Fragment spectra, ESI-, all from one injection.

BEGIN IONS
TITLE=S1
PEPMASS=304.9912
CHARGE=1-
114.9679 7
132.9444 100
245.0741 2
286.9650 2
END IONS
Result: Reads as inorganic or metal-containing ion. It comes off at 16.8 min. CE 35.

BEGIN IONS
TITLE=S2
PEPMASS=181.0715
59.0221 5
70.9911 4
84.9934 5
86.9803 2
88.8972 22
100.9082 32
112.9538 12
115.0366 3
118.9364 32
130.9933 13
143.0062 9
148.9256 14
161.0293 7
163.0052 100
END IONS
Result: Tentative composition C6H13O6-. Much of the strong signal is not assigned to this ion. It comes off at 17.0 min. CE 35.

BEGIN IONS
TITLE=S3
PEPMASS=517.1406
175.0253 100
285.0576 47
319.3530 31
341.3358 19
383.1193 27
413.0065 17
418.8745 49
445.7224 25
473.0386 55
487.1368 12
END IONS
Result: Tentative composition C18H29O17-. Much of the strong signal is not assigned to this ion. The spectrum may be mixed. It comes off at 17.0 min. CE 35.

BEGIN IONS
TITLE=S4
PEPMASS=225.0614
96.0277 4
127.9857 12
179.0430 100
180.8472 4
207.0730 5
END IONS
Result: Composition C7H13O8-; not identified further. A better scan would help confirm this. Much of the strong signal is not assigned to this ion. It comes off at 16.9 min. CE 35.

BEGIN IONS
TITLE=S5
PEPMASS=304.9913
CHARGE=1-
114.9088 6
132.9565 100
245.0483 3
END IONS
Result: Reads as inorganic or metal-containing ion. A better scan would help confirm this. It comes off at 16.7 min. CE 35.

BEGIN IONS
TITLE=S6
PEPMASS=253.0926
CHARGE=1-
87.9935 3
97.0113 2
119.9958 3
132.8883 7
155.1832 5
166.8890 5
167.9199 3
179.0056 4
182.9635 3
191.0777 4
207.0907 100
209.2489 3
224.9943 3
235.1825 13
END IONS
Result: Tentative composition C9H17O8-. It comes off at 16.8 min. CE 35.

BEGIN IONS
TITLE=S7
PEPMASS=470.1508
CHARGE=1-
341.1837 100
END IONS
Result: Formula candidates: C25H23F3N3OS- (score 0.54, explains 65%). If right, neutral C25H24F3N3OS, [M-H]-. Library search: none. It comes off at 16.7 min. CE 35.

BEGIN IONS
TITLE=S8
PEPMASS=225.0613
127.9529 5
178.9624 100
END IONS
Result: Composition C7H13O8-; not identified further. A better scan would help confirm this. Much of the strong signal is not assigned to this ion. It comes off at 17.0 min. CE 35.

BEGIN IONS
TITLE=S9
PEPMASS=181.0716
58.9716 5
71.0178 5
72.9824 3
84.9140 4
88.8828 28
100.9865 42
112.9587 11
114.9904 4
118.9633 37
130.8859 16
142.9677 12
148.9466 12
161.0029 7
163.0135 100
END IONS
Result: Tentative composition C6H13O6-. Much of the strong signal is not assigned to this ion. It comes off at 17.0 min. CE 35.

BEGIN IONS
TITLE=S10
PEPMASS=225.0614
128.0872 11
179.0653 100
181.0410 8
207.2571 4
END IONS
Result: Composition C7H13O8-; not identified further. A better scan would help confirm this. Much of the strong signal is not assigned to this ion. It comes off at 17.4 min. CE 35.

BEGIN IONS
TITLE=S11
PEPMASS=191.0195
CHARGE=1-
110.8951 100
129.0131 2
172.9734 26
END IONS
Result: Reads as inorganic or metal-containing ion. The spectrum may be mixed. It comes off at 17.4 min. CE 35.

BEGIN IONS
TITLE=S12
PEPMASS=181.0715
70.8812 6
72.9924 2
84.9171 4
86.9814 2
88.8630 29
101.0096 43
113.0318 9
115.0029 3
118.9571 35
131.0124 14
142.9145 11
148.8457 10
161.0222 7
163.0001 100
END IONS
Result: Tentative composition C6H13O6-. Much of the strong signal is not assigned to this ion. It comes off at 17.4 min. CE 35.

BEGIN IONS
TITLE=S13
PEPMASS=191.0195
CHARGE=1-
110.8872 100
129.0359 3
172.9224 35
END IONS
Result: Tentative composition C6H7O7-. Much of the strong signal is not assigned to this ion. The spectrum may be mixed. It comes off at 16.9 min. CE 35.

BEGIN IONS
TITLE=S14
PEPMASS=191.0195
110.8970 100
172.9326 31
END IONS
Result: Tentative composition C6H7O7-. A better scan would help confirm this. Much of the strong signal is not assigned to this ion. It comes off at 16.9 min. CE 35.

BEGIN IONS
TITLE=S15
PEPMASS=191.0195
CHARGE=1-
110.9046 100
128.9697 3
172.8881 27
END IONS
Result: Composition C6H7O7-; not identified further. A better scan would help confirm this. Much of the strong signal is not assigned to this ion. It comes off at 17.4 min. CE 35.

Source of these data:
Listed for the study as a whole: Petroselinum crispum, blank sample
Instrument: LTQ-FT (Thermo Fisher Scientific)
Run details: tissue: root; cultivar: Paramount; organism: Petroselinum crispum
Study: LC-MS analysis of parsley
Repository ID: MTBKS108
